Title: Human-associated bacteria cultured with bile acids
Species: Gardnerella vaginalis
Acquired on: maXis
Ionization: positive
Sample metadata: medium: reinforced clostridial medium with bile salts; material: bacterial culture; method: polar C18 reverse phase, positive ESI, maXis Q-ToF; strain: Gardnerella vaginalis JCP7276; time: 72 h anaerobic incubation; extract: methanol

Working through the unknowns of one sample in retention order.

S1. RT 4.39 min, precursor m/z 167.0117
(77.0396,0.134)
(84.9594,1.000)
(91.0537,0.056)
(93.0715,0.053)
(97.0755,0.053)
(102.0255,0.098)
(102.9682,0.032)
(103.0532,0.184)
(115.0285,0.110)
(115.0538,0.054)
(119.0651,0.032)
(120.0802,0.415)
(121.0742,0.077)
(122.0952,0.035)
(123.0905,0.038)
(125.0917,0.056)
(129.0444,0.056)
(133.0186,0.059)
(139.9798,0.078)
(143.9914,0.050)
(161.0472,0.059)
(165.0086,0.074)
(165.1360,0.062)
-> Likely inorganic or metal-containing ion. This scan alone may not settle the call.

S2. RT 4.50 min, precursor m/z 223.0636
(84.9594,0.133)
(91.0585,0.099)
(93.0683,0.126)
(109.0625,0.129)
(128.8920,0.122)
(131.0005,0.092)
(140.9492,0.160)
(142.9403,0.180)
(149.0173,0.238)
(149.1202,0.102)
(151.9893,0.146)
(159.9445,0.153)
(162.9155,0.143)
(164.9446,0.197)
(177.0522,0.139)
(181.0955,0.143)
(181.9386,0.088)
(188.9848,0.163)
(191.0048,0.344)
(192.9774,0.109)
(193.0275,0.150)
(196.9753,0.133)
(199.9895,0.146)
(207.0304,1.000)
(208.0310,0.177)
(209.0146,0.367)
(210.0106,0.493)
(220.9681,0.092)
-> Best ion formula, uncertain: C9H19S3+. This scan alone may not settle the call. Some main peaks are unassigned, so the spectrum may be mixed.

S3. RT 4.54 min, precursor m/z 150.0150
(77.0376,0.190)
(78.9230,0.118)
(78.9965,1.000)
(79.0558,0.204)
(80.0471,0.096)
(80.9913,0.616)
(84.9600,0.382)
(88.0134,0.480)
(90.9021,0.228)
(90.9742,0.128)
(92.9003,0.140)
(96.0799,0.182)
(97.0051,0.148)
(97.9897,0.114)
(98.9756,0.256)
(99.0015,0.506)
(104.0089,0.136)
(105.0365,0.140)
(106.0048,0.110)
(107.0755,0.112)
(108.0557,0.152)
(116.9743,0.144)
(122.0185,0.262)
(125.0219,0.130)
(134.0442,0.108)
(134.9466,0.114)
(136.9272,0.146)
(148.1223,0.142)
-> Precursor loses CH2O2 to 104.0089. No formula scored well. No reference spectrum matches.

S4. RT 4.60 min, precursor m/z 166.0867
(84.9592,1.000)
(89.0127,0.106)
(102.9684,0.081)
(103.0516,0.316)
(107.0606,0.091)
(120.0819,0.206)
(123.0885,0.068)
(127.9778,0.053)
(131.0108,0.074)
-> Best ion formula, uncertain: C9H12NO2+. This scan alone may not settle the call. Some main peaks are unassigned, so the spectrum may be mixed.

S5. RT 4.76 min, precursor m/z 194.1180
(84.9590,0.110)
(91.0537,0.049) (C7H7+)
(95.0491,0.066) (C6H7O+ loss of C5H9NO)
(105.0461,0.040)
(107.0483,0.825) (C7H7O+ loss of C4H9NO)
(108.0518,0.206)
(109.0996,0.035)
(119.0018,0.041)
(125.0386,0.041)
(131.9505,0.039)
(132.9355,0.045)
(133.9646,0.042)
(134.9211,0.051)
(135.0439,1.000) (C8H7O2+ loss of C3H9N)
(144.0108,0.041)
(149.1049,0.040)
(155.8750,0.061)
(157.0182,0.049)
(157.9619,0.044)
(175.0694,0.042)
(194.1190,0.149) (C11H16NO2+ (precursor))
-> Composition C11H16NO2+; not identified further. This scan alone may not settle the call.
Structure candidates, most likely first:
  (4-carboxyphenyl)methyl-trimethylazanium, C[N+](C)(C)Cc1ccc(C(=O)O)cc1 as [M]+ 13%
  2-phenyl-2-(trimethylazaniumyl)acetate, C[N+](C)(C)C(C(=O)[O-])c1ccccc1 as [M+H]+ 3%
  C[N+](C)(C)CC(=O)c1ccc(O)cc1 as [M]+ (in silico) 3%
  other 81%

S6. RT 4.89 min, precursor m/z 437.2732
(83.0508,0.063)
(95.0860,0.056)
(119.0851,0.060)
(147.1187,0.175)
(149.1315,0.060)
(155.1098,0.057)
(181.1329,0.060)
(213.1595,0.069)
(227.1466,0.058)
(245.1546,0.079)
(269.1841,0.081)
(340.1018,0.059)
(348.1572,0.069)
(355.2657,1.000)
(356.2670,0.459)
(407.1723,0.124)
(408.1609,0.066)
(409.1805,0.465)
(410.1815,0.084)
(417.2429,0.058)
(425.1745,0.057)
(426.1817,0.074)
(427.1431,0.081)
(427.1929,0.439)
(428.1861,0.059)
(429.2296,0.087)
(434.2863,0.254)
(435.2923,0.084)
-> Best ion formula, uncertain: C25H41O4S+. This scan alone may not settle the call. Some main peaks are unassigned, so the spectrum may be mixed.

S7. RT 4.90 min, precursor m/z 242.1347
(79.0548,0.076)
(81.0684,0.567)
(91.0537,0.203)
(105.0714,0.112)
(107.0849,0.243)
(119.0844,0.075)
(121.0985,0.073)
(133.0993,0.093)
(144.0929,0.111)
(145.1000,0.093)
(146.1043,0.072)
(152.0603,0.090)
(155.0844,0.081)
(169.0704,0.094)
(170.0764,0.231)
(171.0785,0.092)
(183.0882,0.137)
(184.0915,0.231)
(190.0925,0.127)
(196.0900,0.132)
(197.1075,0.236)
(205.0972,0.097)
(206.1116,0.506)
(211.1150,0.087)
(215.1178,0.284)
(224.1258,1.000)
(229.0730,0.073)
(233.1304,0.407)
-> Low-mass fragments fit 79.0548 C6H7+. No formula scored well. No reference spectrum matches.

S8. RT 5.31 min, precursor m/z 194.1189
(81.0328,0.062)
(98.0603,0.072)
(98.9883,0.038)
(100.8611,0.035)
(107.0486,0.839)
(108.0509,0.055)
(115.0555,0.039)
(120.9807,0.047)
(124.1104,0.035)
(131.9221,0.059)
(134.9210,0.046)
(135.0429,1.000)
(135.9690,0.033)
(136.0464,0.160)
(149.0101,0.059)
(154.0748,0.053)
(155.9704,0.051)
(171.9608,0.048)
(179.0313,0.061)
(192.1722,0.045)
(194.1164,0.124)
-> Composition C11H16NO2+; not identified further. This scan alone may not settle the call.

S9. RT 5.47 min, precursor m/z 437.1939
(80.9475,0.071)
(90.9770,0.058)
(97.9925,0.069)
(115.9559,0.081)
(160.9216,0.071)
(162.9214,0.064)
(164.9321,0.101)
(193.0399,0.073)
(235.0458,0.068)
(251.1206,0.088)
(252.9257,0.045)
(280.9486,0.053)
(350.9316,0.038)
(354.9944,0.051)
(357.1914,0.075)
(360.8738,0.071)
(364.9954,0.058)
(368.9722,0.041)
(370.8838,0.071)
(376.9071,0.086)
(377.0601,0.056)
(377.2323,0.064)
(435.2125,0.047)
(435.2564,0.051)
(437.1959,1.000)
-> Best ion formula, uncertain: C24H30NaO6+. This scan alone may not settle the call.

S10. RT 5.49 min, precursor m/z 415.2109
(103.0561,0.122)
(107.0791,0.085)
(117.0691,0.046) (C9H9+)
(119.0847,1.000) (C9H11+)
(120.0943,0.114) (C9H12+•)
(129.0537,0.065) (C6H9O3+)
(135.0819,0.106)
(136.0835,0.038)
(162.9237,0.075)
(184.9066,0.047)
(194.9125,0.050)
(203.1035,0.056)
(250.9758,0.054)
(251.1357,0.042)
(253.1684,0.044)
(267.1201,0.069)
(270.9737,0.071)
(271.9874,0.054)
(274.9718,0.051)
(283.3162,0.035)
(295.0013,0.036)
(350.9317,0.046)
(352.9177,0.054)
(368.9522,0.104)
(391.0624,0.054)
(413.2679,0.102)
-> [M+H]+ of C24H30O6; a weak lead is Dimethyldibenzylidene sorbitol, Cc1ccc(C2OC3COC(c4ccc(C)c(C)c4)OC3C(C(O)CO)O2)cc1C or something close to it.
Structure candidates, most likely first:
  Dimethyldibenzylidene sorbitol, Cc1ccc(C2OC3COC(c4ccc(C)c(C)c4)OC3C(C(O)CO)O2)cc1C as [M+H]+ 34%
  CCc1ccc(C2OC3COC(c4ccc(CC)cc4)OC3C(C(O)CO)O2)cc1 as [M+H]+ 13%
  Schizandrin, COc1cc2c(c(OC)c1OC)-c1c(cc(OC)c(OC)c1OC)CC(C)(O)C(C)C2 as [M+H-H2O]+ 3%
  other 50%

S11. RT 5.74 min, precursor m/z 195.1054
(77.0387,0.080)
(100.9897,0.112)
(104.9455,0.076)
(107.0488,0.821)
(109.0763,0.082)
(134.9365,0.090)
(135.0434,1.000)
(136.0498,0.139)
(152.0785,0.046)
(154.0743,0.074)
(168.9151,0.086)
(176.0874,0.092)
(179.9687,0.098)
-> No formula scored well. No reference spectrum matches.

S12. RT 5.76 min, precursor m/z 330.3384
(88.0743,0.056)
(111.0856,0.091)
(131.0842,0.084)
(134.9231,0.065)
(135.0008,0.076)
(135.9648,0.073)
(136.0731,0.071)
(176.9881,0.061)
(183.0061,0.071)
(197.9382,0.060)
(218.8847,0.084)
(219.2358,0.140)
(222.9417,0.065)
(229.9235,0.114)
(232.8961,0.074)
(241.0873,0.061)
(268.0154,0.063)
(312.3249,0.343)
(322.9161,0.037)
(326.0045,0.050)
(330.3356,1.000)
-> Composition C20H44NO2+; not identified further. This scan alone may not settle the call.

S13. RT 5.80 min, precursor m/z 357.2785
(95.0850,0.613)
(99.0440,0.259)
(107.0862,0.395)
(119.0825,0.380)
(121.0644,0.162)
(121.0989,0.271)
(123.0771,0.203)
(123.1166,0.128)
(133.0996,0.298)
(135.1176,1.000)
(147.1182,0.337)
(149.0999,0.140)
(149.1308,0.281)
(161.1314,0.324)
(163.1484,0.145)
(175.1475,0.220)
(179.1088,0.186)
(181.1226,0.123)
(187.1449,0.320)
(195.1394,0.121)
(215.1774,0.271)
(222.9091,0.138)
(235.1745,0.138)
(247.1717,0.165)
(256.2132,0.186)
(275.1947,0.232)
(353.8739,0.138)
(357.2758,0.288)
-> Composition C24H37O2+; not identified further.

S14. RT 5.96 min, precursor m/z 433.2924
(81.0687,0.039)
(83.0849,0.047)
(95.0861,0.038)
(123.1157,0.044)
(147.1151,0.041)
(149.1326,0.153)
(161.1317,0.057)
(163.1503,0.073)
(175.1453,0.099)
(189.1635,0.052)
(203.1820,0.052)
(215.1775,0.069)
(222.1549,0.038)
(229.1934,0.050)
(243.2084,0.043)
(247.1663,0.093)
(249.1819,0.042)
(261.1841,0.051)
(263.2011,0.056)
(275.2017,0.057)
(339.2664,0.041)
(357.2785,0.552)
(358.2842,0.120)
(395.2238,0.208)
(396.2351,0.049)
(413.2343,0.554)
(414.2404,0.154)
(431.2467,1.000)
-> Composition C24H42NaO5+; not identified further. Another ion of the same compound would help confirm this. Some main peaks are unassigned, so the spectrum may be mixed.

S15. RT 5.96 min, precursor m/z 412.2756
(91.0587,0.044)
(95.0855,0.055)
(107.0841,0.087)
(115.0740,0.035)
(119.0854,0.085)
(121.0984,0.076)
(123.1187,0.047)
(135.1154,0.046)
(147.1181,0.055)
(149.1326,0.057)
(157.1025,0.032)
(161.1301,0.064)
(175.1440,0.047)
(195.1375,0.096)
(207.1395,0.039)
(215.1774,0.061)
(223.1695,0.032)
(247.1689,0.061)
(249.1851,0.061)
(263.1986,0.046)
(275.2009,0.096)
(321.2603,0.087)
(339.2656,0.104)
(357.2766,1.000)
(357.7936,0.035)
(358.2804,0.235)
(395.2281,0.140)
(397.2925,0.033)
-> Low-mass fragments fit 149.1326 C11H17+, 119.0854 C9H11+, 95.0855 C7H11+. No formula scored well. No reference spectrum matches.
